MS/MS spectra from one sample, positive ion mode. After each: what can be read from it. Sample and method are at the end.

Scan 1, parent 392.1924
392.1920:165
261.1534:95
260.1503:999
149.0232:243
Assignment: Reads as magnesium adduct ion (MgC16H33N2O5Cl+). Retention 196 s.

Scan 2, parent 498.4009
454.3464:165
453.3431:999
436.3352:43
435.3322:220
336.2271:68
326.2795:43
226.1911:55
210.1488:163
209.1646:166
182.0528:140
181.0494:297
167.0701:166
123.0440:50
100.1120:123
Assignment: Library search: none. Formula: undetermined. Losses from the precursor: C2H7N to 453.3431. Low-mass fragments fit 100.1120 C6H14N+. Retention 197 s.

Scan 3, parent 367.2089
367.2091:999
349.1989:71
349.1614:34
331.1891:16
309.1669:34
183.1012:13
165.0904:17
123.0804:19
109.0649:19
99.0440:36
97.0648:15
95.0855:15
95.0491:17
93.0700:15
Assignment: Likely formula C18H32O6 ([M+Na]+, ion C18H32NaO6+). Retention 197 s.

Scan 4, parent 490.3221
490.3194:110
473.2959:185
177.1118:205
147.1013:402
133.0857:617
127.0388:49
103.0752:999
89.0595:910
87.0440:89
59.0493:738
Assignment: [M+NH4]+ of C21H44O11, probably COCCOCCOCCOCCOCCOCCOCCOCCOCCOCCO. Retention 199 s.
Structure candidates for C21H44O11 [M+NH4]+, most likely first: COCCOCCOCCOCCOCCOCCOCCOCCOCCOCCO (0.73) | none of these (0.27)

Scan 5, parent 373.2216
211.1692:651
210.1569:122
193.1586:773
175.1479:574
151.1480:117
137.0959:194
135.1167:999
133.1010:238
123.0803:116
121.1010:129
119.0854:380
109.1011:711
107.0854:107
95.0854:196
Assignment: Likely formula C19H32O7 ([M+H]+, ion C19H33O7+). Retention 200 s.
Structure candidates for C19H32O7 [M+H]+, most likely first: CC1=CC(=O)CC(C)(C)C1CCC(C)OC1OC(CO)C(O)C(O)C1O (0.12) | none of these (0.88)

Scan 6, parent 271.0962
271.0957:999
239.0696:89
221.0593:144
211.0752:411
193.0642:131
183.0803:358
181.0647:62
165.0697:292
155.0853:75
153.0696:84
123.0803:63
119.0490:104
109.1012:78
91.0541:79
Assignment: [M+H]+ of C16H14O4; a weak lead is COc1cc(C=Cc2ccc(O)c(C=O)c2)ccc1O or something close to it. Retention 200 s.
Structure candidates for C16H14O4 [M+H]+, most likely first: COc1cc(C=Cc2ccc(O)c(C=O)c2)ccc1O (0.12) | COc1cc(C=Cc2ccc(O)cc2)cc(C=O)c1O (in silico) (0.05) | none of these (0.83)

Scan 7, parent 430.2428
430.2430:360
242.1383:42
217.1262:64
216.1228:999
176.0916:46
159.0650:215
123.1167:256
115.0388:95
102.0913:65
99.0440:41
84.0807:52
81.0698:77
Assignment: Peaks explained: 216.1228 C10H18NO4+, 159.0650 C7H11O4+, 123.1167 C9H15+, 115.0388 C5H7O3+, 102.0913 C5H12NO+, 81.0698 C6H9+. [M+H]+ of C21H35NO8, probably COC(=O)CCC(=O)OCCN1C(C)(C)CC(OC(=O)CCC(=O)OC)CC1(C)C. Retention 201 s.
Structure candidates for C21H35NO8 [M+H]+, most likely first: COC(=O)CCC(=O)OCCN1C(C)(C)CC(OC(=O)CCC(=O)OC)CC1(C)C (0.78) | none of these (0.22)

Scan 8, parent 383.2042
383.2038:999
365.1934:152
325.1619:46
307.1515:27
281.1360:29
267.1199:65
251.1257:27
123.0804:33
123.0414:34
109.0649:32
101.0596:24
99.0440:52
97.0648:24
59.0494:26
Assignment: Main product ions: 365.1934 C18H30NaO6+, 325.1619 C15H26NaO6+, 267.1199 C12H20NaO5+, 99.0440 C5H7O2+. Best ion formula, uncertain: C18H32NaO7+. Retention 203 s.

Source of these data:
Source given for the study: built environment
Acquired on: Q Exactive
Study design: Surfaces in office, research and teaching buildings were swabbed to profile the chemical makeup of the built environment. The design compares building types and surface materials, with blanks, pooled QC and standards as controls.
Extract: 50% ethanol
Surface location: floor_by_exit
Setting: research building
Material: cloth surface swab
Method: C18 positive ESI Q Exactive Plus
Title: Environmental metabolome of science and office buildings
Keywords: built environment
MassIVE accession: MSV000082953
